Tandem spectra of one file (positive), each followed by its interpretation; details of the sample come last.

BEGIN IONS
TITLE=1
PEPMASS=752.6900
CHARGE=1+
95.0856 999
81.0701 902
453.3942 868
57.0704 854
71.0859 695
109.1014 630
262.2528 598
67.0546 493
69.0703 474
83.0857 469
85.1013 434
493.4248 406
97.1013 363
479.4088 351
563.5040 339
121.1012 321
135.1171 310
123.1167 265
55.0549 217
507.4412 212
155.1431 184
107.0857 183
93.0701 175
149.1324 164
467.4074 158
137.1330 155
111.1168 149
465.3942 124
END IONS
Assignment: Small ions: 95.0856 C7H11+, 81.0701 C6H9+, 57.0704 C4H9+. Eluted at 447 s.

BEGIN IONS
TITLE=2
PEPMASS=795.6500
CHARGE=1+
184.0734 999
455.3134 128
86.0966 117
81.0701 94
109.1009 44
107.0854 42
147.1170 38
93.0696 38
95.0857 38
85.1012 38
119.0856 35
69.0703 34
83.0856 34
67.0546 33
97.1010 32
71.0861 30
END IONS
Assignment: Small ions: 86.0966 C5H12N+, 81.0701 C6H9+. Eluted at 449 s.

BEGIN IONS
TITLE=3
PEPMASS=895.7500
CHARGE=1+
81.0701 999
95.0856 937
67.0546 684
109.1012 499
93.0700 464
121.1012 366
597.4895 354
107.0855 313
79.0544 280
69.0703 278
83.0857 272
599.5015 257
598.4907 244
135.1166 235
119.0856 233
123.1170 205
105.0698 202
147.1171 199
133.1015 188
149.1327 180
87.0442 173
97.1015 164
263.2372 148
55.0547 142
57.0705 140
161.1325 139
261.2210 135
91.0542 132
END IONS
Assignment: Small ions: 95.0856 C7H11+, 81.0701 C6H9+, 67.0546 C5H7+. Eluted at 450 s.

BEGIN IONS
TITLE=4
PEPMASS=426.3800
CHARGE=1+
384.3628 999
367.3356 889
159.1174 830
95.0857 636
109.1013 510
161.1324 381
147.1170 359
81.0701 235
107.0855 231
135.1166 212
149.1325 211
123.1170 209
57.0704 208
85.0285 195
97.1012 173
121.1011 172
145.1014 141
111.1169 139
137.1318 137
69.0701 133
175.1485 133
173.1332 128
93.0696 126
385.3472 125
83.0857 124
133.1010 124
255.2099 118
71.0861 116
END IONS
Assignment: Small ions: 159.1174 C12H15+, 109.1013 C8H13+, 95.0857 C7H11+. Eluted at 451 s.

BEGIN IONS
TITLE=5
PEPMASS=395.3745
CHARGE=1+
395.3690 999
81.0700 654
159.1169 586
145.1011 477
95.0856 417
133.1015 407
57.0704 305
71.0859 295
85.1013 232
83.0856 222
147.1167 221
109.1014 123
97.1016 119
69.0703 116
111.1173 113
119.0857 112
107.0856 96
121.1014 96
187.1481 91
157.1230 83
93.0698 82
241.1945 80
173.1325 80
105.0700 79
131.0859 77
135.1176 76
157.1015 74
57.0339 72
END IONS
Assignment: Small ions: 159.1169 C12H15+, 145.1011 C11H13+, 81.0700 C6H9+. Candidate ion formulas, none certain: C23H47N4O+, score 0.31. Eluted at 453 s.

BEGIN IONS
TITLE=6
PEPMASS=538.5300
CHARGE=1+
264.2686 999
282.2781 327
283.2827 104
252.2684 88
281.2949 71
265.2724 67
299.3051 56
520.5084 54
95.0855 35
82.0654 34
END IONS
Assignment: Candidate ion formulas, none certain: C33H68N3O2+, score 0.19. Eluted at 459 s.

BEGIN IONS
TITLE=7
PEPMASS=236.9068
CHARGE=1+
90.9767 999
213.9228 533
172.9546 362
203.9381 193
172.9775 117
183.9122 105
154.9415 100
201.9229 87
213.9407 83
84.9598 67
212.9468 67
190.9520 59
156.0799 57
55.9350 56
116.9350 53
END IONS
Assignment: Likely inorganic or metal-containing ion. (p = 0.80). Eluted at 505 s.

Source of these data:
Sample origin: Homo sapiens
Mass spectrometer: Q Exactive
Run details: material: vagina; extract: ethanol-water (9:1); clinical group: healthy; method: C18 positive ESI, Q Exactive
Project: Amerindians UrbanizationGradient
Accession: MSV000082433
